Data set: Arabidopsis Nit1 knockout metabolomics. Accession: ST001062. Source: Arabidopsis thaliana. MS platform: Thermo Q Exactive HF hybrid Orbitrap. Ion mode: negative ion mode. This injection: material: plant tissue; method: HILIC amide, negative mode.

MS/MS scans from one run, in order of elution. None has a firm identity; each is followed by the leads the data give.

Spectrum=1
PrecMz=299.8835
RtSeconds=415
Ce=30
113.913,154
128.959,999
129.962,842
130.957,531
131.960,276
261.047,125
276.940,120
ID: Reads as inorganic or metal-containing ion. Estimated probability 0.80.

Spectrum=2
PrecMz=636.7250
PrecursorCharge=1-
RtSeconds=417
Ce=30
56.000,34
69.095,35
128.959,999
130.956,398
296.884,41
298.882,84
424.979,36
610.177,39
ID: Reads as inorganic or metal-containing ion. Estimated probability 0.80.

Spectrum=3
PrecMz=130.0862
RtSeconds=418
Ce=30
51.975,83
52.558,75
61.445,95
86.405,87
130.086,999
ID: The ion is C6H12NO2-. A better scan would help confirm this. The spectrum may be mixed.

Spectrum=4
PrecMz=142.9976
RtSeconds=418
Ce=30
71.013,201 = C3H3O2- (C2O3 lost)
124.987,228
142.998,999 = C5H3O5- (precursor)
ID: Ion formula probably C5H3O5-. A better scan would help confirm this. Estimated probability 0.90.

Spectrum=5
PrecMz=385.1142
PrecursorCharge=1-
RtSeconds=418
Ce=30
59.013,74 = C2H3O2-
71.013,80 = C3H3O2-
75.008,89 = C2H3O3-
85.028,163 = C4H5O2-
91.054,212 = C7H7-
113.023,309 = C5H5O3-
128.959,76
249.061,347 = C9H13O8-
267.073,999
287.800,36
329.265,40
385.113,229 = C17H21O10- (precursor)
ID: The ion is C17H21O10-. Estimated probability 1.00.

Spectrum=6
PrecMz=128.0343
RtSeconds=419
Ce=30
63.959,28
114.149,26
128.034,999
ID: Ion formula probably C5H6NO3-. A better scan would help confirm this.

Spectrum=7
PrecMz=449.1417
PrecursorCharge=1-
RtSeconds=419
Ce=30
59.013,448 = C2H3O2-
71.013,283 = C3H3O2-
89.023,378 = C3H5O3-
101.023,190 = C4H5O3-
112.984,58
113.023,145 = C5H5O3-
119.034,159 = C4H7O4-
125.035,999 = C5H5N2O2-
179.055,73 = C6H11O6-
188.833,34
ID: Ion formula probably C17H25N2O12-. Estimated probability 0.66.
Chance of each structure for C16H24N2O10 [M+HCOO]-: Cc1cn(C2CC(O)C(COC3OC(CO)C(O)C(O)C3O)O2)c(=O)[nH]c1=O (0.14); Cc1cn(C2CC(OC3OC(CO)C(O)C(O)C3O)C(CO)O2)c(=O)[nH]c1=O (in silico) (0.06); not listed (0.80)

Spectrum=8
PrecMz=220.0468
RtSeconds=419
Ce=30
59.012,42 = C2H3O2-
63.054,40
72.998,225
74.006,427 = C2H4NS-
99.985,81 = C3H2NOS-
156.048,999 = C7H10NOS- (CH4OS lost)
157.056,93
205.023,94
218.221,95
220.046,456 = C8H14NO2S2- (precursor)
ID: Ion formula probably C8H14NO2S2-. Estimated probability 0.60.

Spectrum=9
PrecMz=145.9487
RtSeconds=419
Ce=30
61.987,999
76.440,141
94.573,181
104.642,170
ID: Reads as inorganic or metal-containing ion. A better scan would help confirm this. Estimated probability 0.77.

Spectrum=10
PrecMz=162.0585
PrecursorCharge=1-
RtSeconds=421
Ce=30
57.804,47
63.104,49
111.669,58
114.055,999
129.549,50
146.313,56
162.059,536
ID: Ion formula probably C6H10NO4-. The selected precursor is its M+2 isotope peak. Estimated probability 0.69.

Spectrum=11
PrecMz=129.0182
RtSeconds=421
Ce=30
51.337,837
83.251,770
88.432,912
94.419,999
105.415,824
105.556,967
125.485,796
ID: The ion is C5H5O4-. A better scan would help confirm this. Some main peaks are unassigned, so the spectrum may be mixed. The spectrum may be mixed.

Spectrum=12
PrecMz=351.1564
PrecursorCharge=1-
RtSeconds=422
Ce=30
83.027,31
119.931,37
127.050,481 = C5H7N2O2-
128.034,61 = C5H6NO3-
135.117,72 = C10H15-
139.087,58 = C7H11N2O-
145.061,454 = C5H9N2O3-
178.123,46 = C11H16NO-
215.851,67
215.875,94
277.816,41
289.156,200 = C16H21N2O3- (CH2O3 lost)
307.166,999
351.156,123 = C17H23N2O6- (precursor)
ID: C17H23N2O6-; most likely C17H24N2O6 as [M-H]-. No structure assigned. Estimated probability 0.93.

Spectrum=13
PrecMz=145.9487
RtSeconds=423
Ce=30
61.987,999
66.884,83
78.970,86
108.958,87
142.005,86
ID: Reads as inorganic or metal-containing ion. Estimated probability 0.65.

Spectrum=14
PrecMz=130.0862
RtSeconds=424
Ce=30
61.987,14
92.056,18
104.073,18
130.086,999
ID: The ion is C6H12NO2-. A better scan would help confirm this.

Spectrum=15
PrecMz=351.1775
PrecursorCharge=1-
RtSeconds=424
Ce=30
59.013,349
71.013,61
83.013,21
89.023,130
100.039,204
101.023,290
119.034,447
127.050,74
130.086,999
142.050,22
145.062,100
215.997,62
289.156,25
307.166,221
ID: Formula candidates: C14H27N2O8- (83% of fragment height). Under C14H27N2O8-: peaks explained: 145.062 C5H9N2O3-, 130.086 C6H12NO2-, 127.050 C5H7N2O2-, 119.034 C4H7O4-, 101.023 C4H5O3-, 100.039 C4H6NO2-, 89.023 C3H5O3-, 71.013 C3H3O2-, 59.013 C2H3O2-. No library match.

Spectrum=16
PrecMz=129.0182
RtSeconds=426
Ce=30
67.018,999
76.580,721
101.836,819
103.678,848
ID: The ion is C5H5O4-. A better scan would help confirm this. Some main peaks are unassigned, so the spectrum may be mixed. The spectrum may be mixed.

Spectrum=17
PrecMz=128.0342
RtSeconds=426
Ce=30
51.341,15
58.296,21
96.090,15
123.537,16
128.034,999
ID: Ion formula probably C5H6NO3-. A better scan would help confirm this.

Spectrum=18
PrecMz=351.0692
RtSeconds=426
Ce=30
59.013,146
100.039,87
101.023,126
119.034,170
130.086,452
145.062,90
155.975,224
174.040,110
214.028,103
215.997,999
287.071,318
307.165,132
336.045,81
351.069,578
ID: Low-mass fragments fit 101.023 C4H5O3-, 100.039 C4H6NO2-, 59.013 C2H3O2-. Formula candidates: C12H19N2O6S2- (92% of fragment height). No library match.

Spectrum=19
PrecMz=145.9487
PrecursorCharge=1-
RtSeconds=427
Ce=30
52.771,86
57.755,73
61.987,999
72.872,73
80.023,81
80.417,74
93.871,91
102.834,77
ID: Reads as inorganic or metal-containing ion. A better scan would help confirm this. Estimated probability 0.71.

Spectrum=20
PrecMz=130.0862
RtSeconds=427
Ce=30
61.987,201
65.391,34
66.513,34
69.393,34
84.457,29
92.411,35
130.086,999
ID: The ion is C6H12NO2-. A better scan would help confirm this.

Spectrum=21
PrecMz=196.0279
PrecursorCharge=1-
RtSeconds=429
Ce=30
79.956,39
80.964,25 = HO3S-
88.039,34 = C3H6NO2-
106.980,227 = C2H3O3S- (C3H7NO2 lost)
196.028,999 = C5H10NO5S- (precursor)
ID: C5H10NO5S-; most likely C5H11NO5S as [M-H]-. No structure assigned. Estimated probability 0.86.
Chance of each structure for C5H11NO5S [M-H]-: CN(CCS(=O)(=O)O)CC(=O)O (in silico) (0.14); Tauropine, CC(NCCS(=O)(=O)O)C(=O)O (0.13); not listed (0.73)

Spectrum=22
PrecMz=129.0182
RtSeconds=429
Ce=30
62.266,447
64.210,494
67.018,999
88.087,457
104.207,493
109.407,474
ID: The ion is C5H5O4-. A better scan would help confirm this. Some main peaks are unassigned, so the spectrum may be mixed. The spectrum may be mixed.

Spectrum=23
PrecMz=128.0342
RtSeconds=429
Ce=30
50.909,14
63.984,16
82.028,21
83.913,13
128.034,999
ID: Ion formula probably C5H6NO3-.

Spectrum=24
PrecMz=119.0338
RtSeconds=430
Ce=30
59.013,999 = C2H3O2- (C2H4O2 lost)
67.706,54
71.013,312 = C3H3O2- (CH4O2 lost)
78.563,58
ID: The ion is C4H7O4-. Estimated probability 0.92.

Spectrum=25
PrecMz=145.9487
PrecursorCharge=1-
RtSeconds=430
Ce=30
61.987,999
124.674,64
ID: Reads as inorganic or metal-containing ion. A better scan would help confirm this. Estimated probability 0.67.

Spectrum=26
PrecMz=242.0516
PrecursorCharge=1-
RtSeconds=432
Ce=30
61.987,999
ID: Ion formula probably C6H12NO9-. Estimated probability 0.76.

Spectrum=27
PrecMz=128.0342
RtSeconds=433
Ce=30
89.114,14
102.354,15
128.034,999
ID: Ion formula probably C5H6NO3-. A better scan would help confirm this.

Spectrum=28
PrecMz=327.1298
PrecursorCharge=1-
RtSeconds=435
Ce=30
59.013,231 = C2H3O2-
71.012,313 = C3H3O2-
89.023,229 = C3H5O3-
101.023,351 = C4H5O3-
113.023,230 = C5H5O3-
119.034,119 = C4H7O4-
119.071,63 = C5H11O3-
147.065,513 = C6H11O4-
161.045,279 = C6H9O5-
176.034,82
237.050,69
258.118,71
281.124,999
300.139,64
ID: The ion is C12H23O10-. Estimated probability 1.00.

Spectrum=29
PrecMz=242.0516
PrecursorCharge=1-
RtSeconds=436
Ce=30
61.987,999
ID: Ion formula probably C6H12NO9-. A better scan would help confirm this. Estimated probability 0.74.
